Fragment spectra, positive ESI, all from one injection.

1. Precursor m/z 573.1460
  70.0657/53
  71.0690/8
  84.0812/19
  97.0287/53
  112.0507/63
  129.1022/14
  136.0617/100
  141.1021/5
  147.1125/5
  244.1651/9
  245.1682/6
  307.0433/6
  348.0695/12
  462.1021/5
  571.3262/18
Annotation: [M+H]+ of C19H25N8O11P; a weak lead is Nc1ccn(C2OC(CO)C(O)C2OP(=O)(O)OCC2OC(n3cnc4c(N)ncnc43)C(O)C2O)c(=O)n1 or something close to it. This scan alone may not settle the call. Confidence 0.52. RT = 28 s.
Candidates for C19H25N8O11P [M+H]+, with the chance of each: Nc1ccn(C2OC(COP(=O)(O)OC3C(CO)OC(n4cnc5c(N)ncnc54)C3O)C(O)C2O)c(=O)n1 0.28 | Nc1ccn(C2OC(CO)C(O)C2OP(=O)(O)OCC2OC(n3cnc4c(N)ncnc43)C(O)C2O)c(=O)n1 0.12 | CpA, Nc1ccn(C2OC(CO)C(OP(=O)(O)OCC3OC(n4cnc5c(N)ncnc54)C(O)C3O)C2O)c(=O)n1 0.10 | Nc1ccn(C2OC(COP(=O)(O)OC3C(O)C(CO)OC3n3cnc4c(N)ncnc43)C(O)C2O)c(=O)n1 0.05 | something else 0.45
Fragment ions: 147.1125: C6H15N2O2+ | 129.1022: C6H13N2O+ | 112.0507: C4H6N3O+ | 97.0287: C5H5O2+ | 84.0812: C5H10N+ | 70.0657: C4H8N+

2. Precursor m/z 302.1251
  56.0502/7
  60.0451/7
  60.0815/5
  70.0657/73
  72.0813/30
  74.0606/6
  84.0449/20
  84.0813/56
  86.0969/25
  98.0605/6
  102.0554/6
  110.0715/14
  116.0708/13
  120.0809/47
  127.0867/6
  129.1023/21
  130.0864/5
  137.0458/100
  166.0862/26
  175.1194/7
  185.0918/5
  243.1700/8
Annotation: Small ions: 120.0809 C8H10N+, 116.0708 C5H10NO2+, 110.0715 C5H8N3+, 102.0554 C4H8NO2+, 98.0605 C5H8NO+, 86.0969 C5H12N+, 84.0813 C5H10N+, 84.0449 C4H6NO+, 74.0606 C3H8NO+, 72.0813 C4H10N+, 70.0657 C4H8N+, 60.0815 C3H10N+, 60.0451 C2H6NO+, 56.0502 C3H6N+. Candidate ion formulas, none certain: C14H16N5O3+ (score 0.48, explains 94%). RT = 28 s

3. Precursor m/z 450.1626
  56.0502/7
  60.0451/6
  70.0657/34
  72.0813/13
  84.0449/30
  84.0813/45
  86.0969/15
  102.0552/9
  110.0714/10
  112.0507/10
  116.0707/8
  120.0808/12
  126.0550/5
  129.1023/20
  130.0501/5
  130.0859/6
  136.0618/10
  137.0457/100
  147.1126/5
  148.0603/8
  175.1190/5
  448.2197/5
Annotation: Small ions: 147.1126 C6H15N2O2+, 130.0501 C5H8NO3+, 120.0808 C8H10N+, 116.0707 C5H10NO2+, 112.0507 C4H6N3O+, 110.0714 C5H8N3+, 102.0552 C4H8NO2+, 86.0969 C5H12N+, 84.0813 C5H10N+, 84.0449 C4H6NO+, 72.0813 C4H10N+, 70.0657 C4H8N+, 60.0451 C2H6NO+, 56.0502 C3H6N+. Candidate ion formulas, none certain: C19H24N5O8+ (score 0.18, explains 97%). RT = 28 s

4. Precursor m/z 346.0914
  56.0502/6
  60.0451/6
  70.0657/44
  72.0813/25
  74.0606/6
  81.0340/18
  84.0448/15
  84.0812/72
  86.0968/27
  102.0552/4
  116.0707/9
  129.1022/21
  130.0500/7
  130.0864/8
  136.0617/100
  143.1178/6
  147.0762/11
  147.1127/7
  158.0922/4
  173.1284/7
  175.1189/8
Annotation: Ion C11H17N5O6P+, likely [M+H]+ of C11H16N5O6P; structure open. This scan alone may not settle the call. Confidence 0.90. RT = 29 s.
Candidates for C11H16N5O6P [M+H]+, with the chance of each: COP(=O)(O)OCC1OC(n2cnc3c(N)ncnc32)CC1O 0.12 | COC1CC(n2cnc3c(N)ncnc32)OC1COP(=O)(O)O 0.12 | something else 0.76
Fragment ions: 173.1284: C8H17N2O2+ | 158.0922: C6H12N3O2+ | 147.0762: C5H11N2O3+ | 143.1178: C7H15N2O+ | 130.0864: C6H12NO2+ | 130.0500: C5H8NO3+ | 129.1022: C6H13N2O+ | 116.0707: C5H10NO2+ | 102.0552: C4H8NO2+ | 86.0968: C5H12N+ | 84.0812: C5H10N+ | 84.0448: C4H6NO+ | 81.0340: C5H5O+ | 74.0606: C3H8NO+ | 72.0813: C4H10N+ | 70.0657: C4H8N+ | 60.0451: C2H6NO+ | 56.0502: C3H6N+

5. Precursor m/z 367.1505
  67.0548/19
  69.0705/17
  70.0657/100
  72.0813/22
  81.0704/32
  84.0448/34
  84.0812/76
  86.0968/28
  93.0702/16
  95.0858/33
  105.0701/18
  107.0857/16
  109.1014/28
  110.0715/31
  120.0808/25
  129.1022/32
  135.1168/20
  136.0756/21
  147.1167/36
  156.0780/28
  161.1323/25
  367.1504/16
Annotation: Ion formula probably C17H23N2O7+. This scan alone may not settle the call. Confidence 0.80. RT = 30 s.
Fragment ions: 367.1504: precursor | 161.1323: C12H17+ | 147.1167: C11H15+ | 136.0756: C8H10NO+ | 135.1168: C10H15+ | 129.1022: C6H13N2O+ | 120.0808: C8H10N+ | 109.1014: C8H13+ | 107.0857: C8H11+ | 105.0701: C8H9+ | 95.0858: C7H11+ | 93.0702: C7H9+ | 86.0968: C5H12N+ | 84.0812: C5H10N+ | 84.0448: C4H6NO+ | 81.0704: C6H9+ | 72.0813: C4H10N+ | 70.0657: C4H8N+ | 69.0705: C5H9+ | 67.0548: C5H7+

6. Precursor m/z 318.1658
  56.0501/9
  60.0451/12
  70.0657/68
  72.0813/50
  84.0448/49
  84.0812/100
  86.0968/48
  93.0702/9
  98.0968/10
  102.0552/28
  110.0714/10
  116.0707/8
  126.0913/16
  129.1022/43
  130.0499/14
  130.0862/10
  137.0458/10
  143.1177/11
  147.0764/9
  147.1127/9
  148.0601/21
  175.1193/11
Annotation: Ion C13H24N3O6+, likely [M+H]+ of C13H23N3O6; structure open. Confidence 0.89. RT = 30 s.
Fragment ions: 148.0601: C5H10NO4+ | 147.1127: C6H15N2O2+ | 147.0764: C5H11N2O3+ | 143.1177: C7H15N2O+ | 137.0458: C4H9O5+ | 130.0862: C6H12NO2+ | 130.0499: C5H8NO3+ | 129.1022: C6H13N2O+ | 126.0913: C7H12NO+ | 116.0707: C5H10NO2+ | 110.0714: C5H8N3+ | 102.0552: C4H8NO2+ | 98.0968: C6H12N+ | 93.0702: C7H9+ | 86.0968: C5H12N+ | 84.0812: C5H10N+ | 84.0448: C4H6NO+ | 72.0813: C4H10N+ | 70.0657: C4H8N+ | 60.0451: C2H6NO+ | 56.0501: C3H6N+

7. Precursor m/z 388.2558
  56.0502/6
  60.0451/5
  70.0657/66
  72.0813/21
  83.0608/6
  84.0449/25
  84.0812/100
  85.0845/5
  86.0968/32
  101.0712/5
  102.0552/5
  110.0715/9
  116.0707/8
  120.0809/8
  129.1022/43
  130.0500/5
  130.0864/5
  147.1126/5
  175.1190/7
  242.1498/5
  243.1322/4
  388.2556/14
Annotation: Ion C17H34N5O5+, likely [M+H]+ of C17H33N5O5; structure open. Likely class: Polypeptides. Confidence 0.93. RT = 31 s.
Candidates for C17H33N5O5 [M+H]+, with the chance of each: glutaminylisoleucyllysine, CCC(C)C(NC(=O)C(N)CCC(N)=O)C(=O)NC(CCCCN)C(=O)O 0.16 | glutaminylleucyllysine, CC(C)CC(NC(=O)C(N)CCC(N)=O)C(=O)NC(CCCCN)C(=O)O 0.14 | something else 0.70
Fragment ions: 388.2556: precursor | 242.1498: C11H20N3O3+ | 175.1190: C6H15N4O2+ | 147.1126: C6H15N2O2+ | 130.0864: C6H12NO2+ | 130.0500: C5H8NO3+ | 129.1022: C6H13N2O+ | 120.0809: C8H10N+ | 116.0707: C5H10NO2+ | 110.0715: C5H8N3+ | 102.0552: C4H8NO2+ | 101.0712: C4H9N2O+ | 86.0968: C5H12N+ | 84.0812: C5H10N+ | 84.0449: C4H6NO+ | 83.0608: C4H7N2+ | 72.0813: C4H10N+ | 70.0657: C4H8N+ | 60.0451: C2H6NO+ | 56.0502: C3H6N+

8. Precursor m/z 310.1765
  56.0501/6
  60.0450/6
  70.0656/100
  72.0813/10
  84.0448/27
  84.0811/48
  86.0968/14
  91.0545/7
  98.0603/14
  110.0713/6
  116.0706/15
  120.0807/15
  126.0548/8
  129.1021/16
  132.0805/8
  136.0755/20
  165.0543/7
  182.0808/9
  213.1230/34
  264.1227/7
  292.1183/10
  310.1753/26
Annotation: [M+H]+ of C15H23N3O4; a weak lead is Pro-Pro-Pro, O=C(O)C1CCCN1C(=O)C1CCCN1C(=O)C1CCCN1 or something close to it. Confidence 0.67. RT = 32 s.
Candidates for C15H23N3O4 [M+H]+, with the chance of each: Pro-Pro-Pro, O=C(O)C1CCCN1C(=O)C1CCCN1C(=O)C1CCCN1 0.67 | something else 0.33
Fragment ions: 310.1753: precursor | 264.1227: C14H18NO4+ | 213.1230: C10H17N2O3+ | 182.0808: C9H12NO3+ | 165.0543: C9H9O3+ | 136.0755: C8H10NO+ | 132.0805: C9H10N+ | 129.1021: C6H13N2O+ | 126.0548: C6H8NO2+ | 120.0807: C8H10N+ | 116.0706: C5H10NO2+ | 110.0713: C5H8N3+ | 98.0603: C5H8NO+ | 91.0545: C7H7+ | 86.0968: C5H12N+ | 84.0811: C5H10N+ | 84.0448: C4H6NO+ | 72.0813: C4H10N+ | 70.0656: C4H8N+ | 60.0450: C2H6NO+ | 56.0501: C3H6N+

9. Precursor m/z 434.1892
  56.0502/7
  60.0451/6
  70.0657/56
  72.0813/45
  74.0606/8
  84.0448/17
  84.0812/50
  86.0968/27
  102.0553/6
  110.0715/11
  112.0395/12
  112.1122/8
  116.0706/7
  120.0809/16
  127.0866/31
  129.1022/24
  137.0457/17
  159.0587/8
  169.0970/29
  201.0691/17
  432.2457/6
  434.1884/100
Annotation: Ion C17H32N5O4S2+, likely [M+H]+ of C17H31N5O4S2; structure open. This scan alone may not settle the call. Confidence 0.81. RT = 32 s.
Fragment ions: 434.1884: precursor | 201.0691: C8H13N2O2S+ | 169.0970: C8H13N2O2+ | 159.0587: C6H11N2OS+ | 129.1022: C6H13N2O+ | 127.0866: C6H11N2O+ | 120.0809: C8H10N+ | 116.0706: C5H10NO2+ | 112.1122: C7H14N+ | 112.0395: C5H6NO2+ | 110.0715: C5H8N3+ | 102.0553: C4H8NO2+ | 86.0968: C5H12N+ | 84.0812: C5H10N+ | 84.0448: C4H6NO+ | 74.0606: C3H8NO+ | 72.0813: C4H10N+ | 70.0657: C4H8N+ | 60.0451: C2H6NO+ | 56.0502: C3H6N+

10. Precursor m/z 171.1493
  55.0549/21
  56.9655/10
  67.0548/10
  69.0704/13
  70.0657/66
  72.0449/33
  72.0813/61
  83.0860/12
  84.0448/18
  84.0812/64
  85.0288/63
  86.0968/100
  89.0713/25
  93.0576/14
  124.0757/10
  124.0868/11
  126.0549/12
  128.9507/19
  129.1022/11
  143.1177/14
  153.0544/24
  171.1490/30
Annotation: Ion formula probably C9H19N2O+. Confidence 0.50. RT = 32 s.
Fragment ions: 171.1490: precursor | 143.1177: C7H15N2O+ | 129.1022: C6H13N2O+ | 93.0576: C6H7N+• | 89.0713: C3H9N2O+ | 86.0968: C5H12N+ | 84.0812: C5H10N+ | 84.0448: C4H6NO+ | 83.0860: C6H11+ | 72.0813: C4H10N+ | 72.0449: C3H6NO+ | 70.0657: C4H8N+ | 69.0704: C5H9+ | 67.0548: C5H7+ | 55.0549: C4H7+

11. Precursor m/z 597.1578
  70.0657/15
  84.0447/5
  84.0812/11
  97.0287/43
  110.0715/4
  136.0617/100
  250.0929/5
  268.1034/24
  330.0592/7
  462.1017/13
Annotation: [M+H]+ of C20H25N10O10P; a weak lead is Nc1ncnc2c1ncn2C1OC(COP(=O)(O)OC2C(CO)OC(n3cnc4c(N)ncnc43)C2O)C(O)C1O or something close to it. Confidence 0.52. RT = 32 s.
Candidates for C20H25N10O10P [M+H]+, with the chance of each: Nc1ncnc2c1ncn2C1OC(COP(=O)(O)OC2C(CO)OC(n3cnc4c(N)ncnc43)C2O)C(O)C1O 0.32 | Nc1ncnc2c1ncn2C1OC(COP(=O)(O)OC2C(O)C(CO)OC2n2cnc3c(N)ncnc32)C(O)C1O 0.10 | Nc1ncnc2c1ncn2C1OC(COP(=O)(O)OCC2OC(n3cnc4c(N)ncnc43)C(O)C2O)C(O)C1O 0.04 | COC1OC(n2cnc3c(N)ncnc32)C(O)C1OP(=O)(O)OCC1OC(n2cnc3c(N)ncnc32)C(O)C1O 0.04 | something else 0.50
Fragment ions: 110.0715: C5H8N3+ | 97.0287: C5H5O2+ | 84.0812: C5H10N+ | 84.0447: C4H6NO+ | 70.0657: C4H8N+

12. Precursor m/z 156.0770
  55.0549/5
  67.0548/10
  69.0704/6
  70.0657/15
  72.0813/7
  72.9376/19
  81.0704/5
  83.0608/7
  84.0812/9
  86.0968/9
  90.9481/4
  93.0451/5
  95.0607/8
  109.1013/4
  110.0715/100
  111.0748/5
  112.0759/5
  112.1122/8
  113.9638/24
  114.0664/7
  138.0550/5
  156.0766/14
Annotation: [M+H]+ of C6H9N3O2, probably histidine, NC(Cc1c[nH]cn1)C(=O)O. Confidence 0.84. RT = 33 s.
Candidates for C6H9N3O2 [M+H]+, with the chance of each: histidine, NC(Cc1c[nH]cn1)C(=O)O 0.84 | something else 0.16
Fragment ions: 156.0766: precursor | 114.0664: C4H8N3O+ | 110.0715: C5H8N3+ histidine immonium | 95.0607: C5H7N2+ | 93.0451: C5H5N2+ | 84.0812: C5H10N+ | 83.0608: C4H7N2+ from *Cc1c[nH]cn1 | 72.0813: C4H10N+ | 70.0657: C4H8N+ | 69.0704: C5H9+ | 67.0548: C5H7+ | 55.0549: C4H7+

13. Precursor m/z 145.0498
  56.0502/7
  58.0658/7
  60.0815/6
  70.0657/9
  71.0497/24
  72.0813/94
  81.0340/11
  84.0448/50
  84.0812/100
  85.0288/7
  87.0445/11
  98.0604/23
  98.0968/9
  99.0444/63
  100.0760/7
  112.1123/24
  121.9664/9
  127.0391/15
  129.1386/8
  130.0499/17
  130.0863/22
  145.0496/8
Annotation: Mass differences fit H2O to 127.0391, CH2O2 to 99.0444, CH2O2 + H2O to 81.0340, C2H2O3 to 71.0497. Small ions: 99.0444 C5H7O2+, 87.0445 C4H7O2+, 85.0288 C4H5O2+, 84.0448 C4H6NO+, 81.0340 C5H5O+, 71.0497 C4H7O+. RT = 33 s

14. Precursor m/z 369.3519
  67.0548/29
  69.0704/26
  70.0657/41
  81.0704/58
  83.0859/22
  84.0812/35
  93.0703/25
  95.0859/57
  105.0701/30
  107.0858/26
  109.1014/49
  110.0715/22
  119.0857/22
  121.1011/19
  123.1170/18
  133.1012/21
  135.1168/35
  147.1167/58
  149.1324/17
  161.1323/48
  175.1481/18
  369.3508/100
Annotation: Small ions: 161.1323 C12H17+, 149.1324 C11H17+, 147.1167 C11H15+, 135.1168 C10H15+, 133.1012 C10H13+, 123.1170 C9H15+, 121.1011 C9H13+, 119.0857 C9H11+, 110.0715 C5H8N3+, 109.1014 C8H13+, 107.0858 C8H11+, 105.0701 C8H9+, 95.0859 C7H11+, 93.0703 C7H9+, 84.0812 C5H10N+, 83.0859 C6H11+, 81.0704 C6H9+, 70.0657 C4H8N+, 69.0704 C5H9+, 67.0548 C5H7+. RT = 33 s

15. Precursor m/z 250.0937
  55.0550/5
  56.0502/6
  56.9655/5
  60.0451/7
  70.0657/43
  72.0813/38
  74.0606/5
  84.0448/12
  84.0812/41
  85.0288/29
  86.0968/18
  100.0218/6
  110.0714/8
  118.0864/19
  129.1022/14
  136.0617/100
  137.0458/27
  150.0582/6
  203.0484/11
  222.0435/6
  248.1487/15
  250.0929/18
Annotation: Ion formula probably C10H12N5O3+. Confidence 0.59. RT = 33 s.
Candidates for C10H13N5O4 [M+H-H2O]+, with the chance of each: Adenosine, Nc1ncnc2c1ncn2C1OC(CO)C(O)C1O 0.30 | something else 0.70
Fragment ions: 250.0929: precursor | 137.0458: C5H5N4O+ | 136.0617: C5H6N5+ | 110.0714: C5H8N3+ | 85.0288: C4H5O2+ | 84.0448: C4H6NO+ | 74.0606: C3H8NO+ | 70.0657: C4H8N+ | 60.0451: C2H6NO+ | 56.0502: C3H6N+ | 55.0550: C4H7+

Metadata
Source: Mus musculus
Instrument: Q Exactive Plus
Material: large intestine tissue
Time: 10 days of treatment
Treatment: none (uninfected)
Intestine segment position: B
Health: uninfected
Title: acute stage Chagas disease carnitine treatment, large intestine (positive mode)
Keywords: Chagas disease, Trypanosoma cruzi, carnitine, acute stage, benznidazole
